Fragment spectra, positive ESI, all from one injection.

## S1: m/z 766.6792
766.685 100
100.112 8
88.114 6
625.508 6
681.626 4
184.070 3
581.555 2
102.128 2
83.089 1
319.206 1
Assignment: Small ions: 102.128 C6H16N+, 100.112 C6H14N+. No confident formula. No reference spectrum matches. Observed at 9.1 min.

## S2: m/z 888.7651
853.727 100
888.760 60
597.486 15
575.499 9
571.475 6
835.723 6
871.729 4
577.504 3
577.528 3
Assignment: C55H102NO7+; most likely C55H98O7 as [M+NH4]+. No structure assigned. Class: Glycerolipids. Estimated probability 0.96. Observed at 9.1 min.
Peaks: 888.760 C55H102NO7+ (precursor); 853.727 C55H97O6+ (loss of H2O + NH3); 571.475 C37H63O4+

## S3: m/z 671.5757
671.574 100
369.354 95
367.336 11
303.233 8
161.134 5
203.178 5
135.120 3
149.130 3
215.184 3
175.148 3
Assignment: Ion formula probably C47H75O2+. Observed at 9.2 min.

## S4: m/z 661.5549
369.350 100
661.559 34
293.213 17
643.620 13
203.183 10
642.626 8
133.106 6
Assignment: Tentatively the lipid CE 18:4;O (C45H72O3, [M+H]+). Estimated probability 0.73. Observed at 9.2 min.
Peaks: 661.559 C45H73O3+ (precursor); 369.350 C27H45+; 293.213 C18H29O3+

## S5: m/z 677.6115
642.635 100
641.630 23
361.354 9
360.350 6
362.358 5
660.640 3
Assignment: Likely inorganic or metal-containing ion. Estimated probability 0.65. Observed at 9.2 min.

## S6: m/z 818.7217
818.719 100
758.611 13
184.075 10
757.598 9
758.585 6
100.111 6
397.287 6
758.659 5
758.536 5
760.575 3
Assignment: Small ions: 100.111 C6H14N+. No confident formula. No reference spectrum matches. Observed at 9.3 min.

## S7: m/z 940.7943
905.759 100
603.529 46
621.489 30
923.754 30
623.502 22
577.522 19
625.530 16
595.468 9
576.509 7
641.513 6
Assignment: Ion formula probably C59H106NO7+. Observed at 9.5 min.
Peaks: 905.759 C59H101O6+ (loss of H2O + NH3); 641.513 C41H69O5+; 623.502 C41H67O4+

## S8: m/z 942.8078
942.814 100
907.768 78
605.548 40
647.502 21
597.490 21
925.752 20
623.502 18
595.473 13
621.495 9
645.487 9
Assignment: Ion formula probably C59H108NO7+. Observed at 9.6 min.

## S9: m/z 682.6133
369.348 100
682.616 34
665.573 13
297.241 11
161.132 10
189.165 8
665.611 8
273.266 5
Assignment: Composition C45H80NO3+; not identified further. Observed at 9.7 min.

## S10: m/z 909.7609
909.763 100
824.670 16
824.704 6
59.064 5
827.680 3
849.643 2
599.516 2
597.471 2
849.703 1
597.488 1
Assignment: Ion formula probably C57H101N2O6+. This ion alone may not settle the call. Observed at 9.9 min.

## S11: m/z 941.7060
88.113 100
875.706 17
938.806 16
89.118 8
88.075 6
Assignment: Small ions: 88.113 C5H14N+, 88.075 C4H10NO+. No confident formula. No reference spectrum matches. Observed at 10.0 min.

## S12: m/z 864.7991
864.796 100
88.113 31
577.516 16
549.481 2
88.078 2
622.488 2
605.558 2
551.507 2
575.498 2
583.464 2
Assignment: Ion formula probably C54H106NO6+. This spectrum alone may not be enough to confirm it. Observed at 10.1 min.

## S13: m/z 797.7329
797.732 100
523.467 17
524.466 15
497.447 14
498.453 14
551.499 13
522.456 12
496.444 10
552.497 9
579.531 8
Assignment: Ion formula probably C48H97N2O6+. This ion alone may not settle the call. Observed at 10.1 min.

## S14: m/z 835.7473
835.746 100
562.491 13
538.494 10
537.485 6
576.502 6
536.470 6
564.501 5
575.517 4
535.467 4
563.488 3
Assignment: Ion formula probably C51H99N2O6+. Estimated probability 0.56. Observed at 10.1 min.
Peaks: 835.746 C51H99N2O6+ (precursor); 575.517 C36H67N2O3+; 564.501 C35H66NO4+; 563.488 C35H65NO4+•; 537.485 C34H65O4+; 536.470 C33H62NO4+; 535.467 C29H63N2O6+

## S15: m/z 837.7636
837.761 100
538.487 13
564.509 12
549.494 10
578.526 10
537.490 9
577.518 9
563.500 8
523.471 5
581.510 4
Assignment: Composition C51H101N2O6+; not identified further. This ion alone may not settle the call. Estimated probability 0.94. Observed at 10.3 min.
Peaks: 837.761 C51H101N2O6+ (precursor); 537.490 C34H65O4+; 523.471 C33H63O4+

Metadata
Run type: pooled QC
Method: positive mode
Dataset: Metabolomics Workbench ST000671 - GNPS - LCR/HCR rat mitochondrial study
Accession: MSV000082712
